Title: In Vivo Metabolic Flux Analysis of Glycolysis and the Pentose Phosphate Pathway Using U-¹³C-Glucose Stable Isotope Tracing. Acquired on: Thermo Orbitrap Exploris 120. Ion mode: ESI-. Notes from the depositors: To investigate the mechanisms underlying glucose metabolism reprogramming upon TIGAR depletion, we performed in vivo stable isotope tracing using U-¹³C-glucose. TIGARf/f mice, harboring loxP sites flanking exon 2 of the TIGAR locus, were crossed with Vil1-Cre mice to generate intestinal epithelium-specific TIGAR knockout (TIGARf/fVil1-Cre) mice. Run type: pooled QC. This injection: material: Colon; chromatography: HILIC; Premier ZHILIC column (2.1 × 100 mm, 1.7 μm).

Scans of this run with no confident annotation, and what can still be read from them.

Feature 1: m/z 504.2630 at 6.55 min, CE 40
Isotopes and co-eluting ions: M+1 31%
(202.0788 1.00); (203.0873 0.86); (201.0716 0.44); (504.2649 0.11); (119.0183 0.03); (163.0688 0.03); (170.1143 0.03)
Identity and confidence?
Tentative formulas, best first: C24H44NO6P2- 0.18.

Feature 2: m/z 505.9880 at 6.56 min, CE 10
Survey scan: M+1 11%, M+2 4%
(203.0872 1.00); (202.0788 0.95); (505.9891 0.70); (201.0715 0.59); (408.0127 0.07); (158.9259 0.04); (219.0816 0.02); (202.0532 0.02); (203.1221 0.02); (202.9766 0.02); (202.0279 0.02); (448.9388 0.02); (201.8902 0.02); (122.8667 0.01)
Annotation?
Likely copper adduct ion: CuC13H18N3O12Cl-.

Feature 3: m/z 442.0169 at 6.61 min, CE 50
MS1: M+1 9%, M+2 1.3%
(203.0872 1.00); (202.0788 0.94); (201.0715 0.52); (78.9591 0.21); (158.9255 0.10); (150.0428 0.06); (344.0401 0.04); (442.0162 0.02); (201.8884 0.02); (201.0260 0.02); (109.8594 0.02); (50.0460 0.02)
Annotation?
Likely copper adduct ion: CuC14H19O12-.

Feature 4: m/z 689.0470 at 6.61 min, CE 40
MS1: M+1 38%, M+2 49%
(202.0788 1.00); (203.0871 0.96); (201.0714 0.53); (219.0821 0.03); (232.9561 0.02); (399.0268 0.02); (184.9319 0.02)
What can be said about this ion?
Tentative formulas, best first: C25H21O23- 0.86. Top candidate: [M-H]- of C25H22O23.

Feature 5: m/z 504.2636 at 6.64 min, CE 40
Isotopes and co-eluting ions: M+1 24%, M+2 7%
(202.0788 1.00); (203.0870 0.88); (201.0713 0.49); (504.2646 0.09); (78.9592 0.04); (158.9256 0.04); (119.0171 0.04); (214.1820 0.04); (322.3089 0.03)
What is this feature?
Tentative formulas, best first: C24H42NO8S- 0.12.

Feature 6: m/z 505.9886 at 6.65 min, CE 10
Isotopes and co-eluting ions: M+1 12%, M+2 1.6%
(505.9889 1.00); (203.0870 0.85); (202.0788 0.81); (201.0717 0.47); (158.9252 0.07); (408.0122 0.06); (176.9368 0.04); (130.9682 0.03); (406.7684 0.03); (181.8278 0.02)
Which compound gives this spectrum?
Likely copper adduct ion: CuC13H18N3O12Cl-.

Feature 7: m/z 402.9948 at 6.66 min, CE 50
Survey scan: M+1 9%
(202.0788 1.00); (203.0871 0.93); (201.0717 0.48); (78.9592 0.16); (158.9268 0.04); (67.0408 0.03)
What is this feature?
Composition C9H13N2O12P2-; not identified further. This scan alone may not settle the call. Much of the strong signal is not assigned to this ion.

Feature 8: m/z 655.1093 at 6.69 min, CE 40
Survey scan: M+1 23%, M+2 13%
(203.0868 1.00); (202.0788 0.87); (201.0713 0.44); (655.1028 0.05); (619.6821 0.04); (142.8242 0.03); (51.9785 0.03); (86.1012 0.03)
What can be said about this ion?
Tentative formulas, best first: C34H23O14- 0.34.

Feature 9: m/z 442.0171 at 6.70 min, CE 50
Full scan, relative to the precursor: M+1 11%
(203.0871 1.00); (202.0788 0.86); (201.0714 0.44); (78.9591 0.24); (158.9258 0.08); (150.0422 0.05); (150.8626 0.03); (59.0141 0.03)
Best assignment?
Likely copper adduct ion: CuC14H19O12-.

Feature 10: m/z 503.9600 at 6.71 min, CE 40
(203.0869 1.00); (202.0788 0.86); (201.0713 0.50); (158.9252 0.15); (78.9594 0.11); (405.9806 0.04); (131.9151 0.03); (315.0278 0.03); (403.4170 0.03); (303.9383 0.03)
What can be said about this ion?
Tentative composition C9H14N3NaO14P3-. Another ion of the same compound would help confirm this. The spectrum may be mixed.

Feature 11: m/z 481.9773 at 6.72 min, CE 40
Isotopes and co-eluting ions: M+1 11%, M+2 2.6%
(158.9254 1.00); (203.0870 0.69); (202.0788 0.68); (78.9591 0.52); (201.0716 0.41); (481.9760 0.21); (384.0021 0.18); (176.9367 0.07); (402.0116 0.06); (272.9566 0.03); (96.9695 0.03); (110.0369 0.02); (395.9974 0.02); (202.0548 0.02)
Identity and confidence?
Composition C9H15N3O14P3-; not identified further. Much of the strong signal is not assigned to this ion.

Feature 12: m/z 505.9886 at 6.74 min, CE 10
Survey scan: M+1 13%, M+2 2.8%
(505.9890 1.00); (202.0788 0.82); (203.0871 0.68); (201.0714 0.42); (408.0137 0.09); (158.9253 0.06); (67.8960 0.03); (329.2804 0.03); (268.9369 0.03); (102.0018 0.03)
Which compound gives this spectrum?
Likely copper adduct ion: CuC13H18N3O12Cl-.

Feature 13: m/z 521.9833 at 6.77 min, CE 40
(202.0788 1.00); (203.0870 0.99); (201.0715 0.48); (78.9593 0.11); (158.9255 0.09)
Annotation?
Composition C10H15N5O14P3-; not identified further. The spectrum may be mixed.

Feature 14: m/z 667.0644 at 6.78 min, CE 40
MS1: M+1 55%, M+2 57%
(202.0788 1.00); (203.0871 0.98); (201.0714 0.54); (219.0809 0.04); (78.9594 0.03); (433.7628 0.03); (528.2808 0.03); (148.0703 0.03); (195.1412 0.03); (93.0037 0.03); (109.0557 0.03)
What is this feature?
Tentative formulas, best first: C34H20O13P- 0.17.

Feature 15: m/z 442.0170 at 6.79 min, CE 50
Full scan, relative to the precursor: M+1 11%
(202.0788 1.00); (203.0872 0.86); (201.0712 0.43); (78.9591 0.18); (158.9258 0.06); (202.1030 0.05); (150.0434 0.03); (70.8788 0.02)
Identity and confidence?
Likely copper adduct ion: CuC14H19O12-.

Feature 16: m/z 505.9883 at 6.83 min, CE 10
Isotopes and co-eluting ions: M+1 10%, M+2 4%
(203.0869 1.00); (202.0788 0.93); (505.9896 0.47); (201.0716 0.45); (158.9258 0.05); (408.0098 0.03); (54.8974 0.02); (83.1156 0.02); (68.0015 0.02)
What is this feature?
Likely copper adduct ion: CuC13H18N3O12Cl-.

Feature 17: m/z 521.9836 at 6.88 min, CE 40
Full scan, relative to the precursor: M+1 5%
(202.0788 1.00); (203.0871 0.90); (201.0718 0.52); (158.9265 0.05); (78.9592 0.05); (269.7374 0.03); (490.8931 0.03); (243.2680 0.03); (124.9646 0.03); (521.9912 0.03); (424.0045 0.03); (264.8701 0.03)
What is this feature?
Composition C10H15N5O14P3-; not identified further.

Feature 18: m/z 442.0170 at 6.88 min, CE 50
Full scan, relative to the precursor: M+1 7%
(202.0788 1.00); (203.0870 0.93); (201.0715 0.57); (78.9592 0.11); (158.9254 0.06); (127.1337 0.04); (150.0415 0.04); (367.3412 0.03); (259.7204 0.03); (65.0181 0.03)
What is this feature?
Likely copper adduct ion: CuC14H19O12-.

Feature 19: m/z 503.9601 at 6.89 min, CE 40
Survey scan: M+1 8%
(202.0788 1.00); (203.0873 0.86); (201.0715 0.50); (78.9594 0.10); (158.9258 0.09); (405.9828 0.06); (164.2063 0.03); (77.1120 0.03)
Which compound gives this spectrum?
Tentative composition C9H14N3NaO14P3-. Another ion of the same compound would help confirm this.

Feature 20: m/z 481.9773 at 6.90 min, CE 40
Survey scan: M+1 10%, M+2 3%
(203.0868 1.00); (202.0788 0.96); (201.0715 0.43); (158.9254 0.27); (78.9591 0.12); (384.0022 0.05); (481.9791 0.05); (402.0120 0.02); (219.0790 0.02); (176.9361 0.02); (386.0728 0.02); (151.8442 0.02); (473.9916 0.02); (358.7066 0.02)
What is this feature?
Composition C9H15N3O14P3-; not identified further. Much of the strong signal is not assigned to this ion.

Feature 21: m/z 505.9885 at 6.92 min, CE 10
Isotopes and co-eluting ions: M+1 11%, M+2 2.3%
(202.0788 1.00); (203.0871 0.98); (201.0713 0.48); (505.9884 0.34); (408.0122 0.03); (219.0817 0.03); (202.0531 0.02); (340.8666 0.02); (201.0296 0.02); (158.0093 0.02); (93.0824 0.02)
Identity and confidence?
Likely copper adduct ion: CuC13H18N3O12Cl-.

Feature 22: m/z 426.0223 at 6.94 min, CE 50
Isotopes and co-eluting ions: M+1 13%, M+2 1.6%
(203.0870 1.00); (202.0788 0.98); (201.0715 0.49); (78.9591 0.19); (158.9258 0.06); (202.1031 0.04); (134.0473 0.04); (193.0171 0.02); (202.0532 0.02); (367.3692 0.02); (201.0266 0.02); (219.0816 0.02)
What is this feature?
Tentative formulas, best first: C17H18BrClN3O3- 0.11.

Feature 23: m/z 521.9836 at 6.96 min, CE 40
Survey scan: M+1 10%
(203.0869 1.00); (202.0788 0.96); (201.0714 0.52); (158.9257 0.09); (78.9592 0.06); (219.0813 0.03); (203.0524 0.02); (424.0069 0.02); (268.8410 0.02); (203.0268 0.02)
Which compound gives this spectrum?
Composition C10H15N5O14P3-; not identified further.

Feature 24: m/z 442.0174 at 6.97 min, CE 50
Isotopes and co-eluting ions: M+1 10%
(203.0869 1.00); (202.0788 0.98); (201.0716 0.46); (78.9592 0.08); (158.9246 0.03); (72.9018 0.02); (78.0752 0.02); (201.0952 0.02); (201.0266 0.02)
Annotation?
Likely copper adduct ion: CuC14H19O12-.

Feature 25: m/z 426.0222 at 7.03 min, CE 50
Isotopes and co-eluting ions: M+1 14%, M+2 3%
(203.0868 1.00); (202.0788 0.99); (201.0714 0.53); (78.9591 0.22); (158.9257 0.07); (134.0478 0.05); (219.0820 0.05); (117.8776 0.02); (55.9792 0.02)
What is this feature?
Tentative formulas, best first: C16H13NO11P- 0.43.
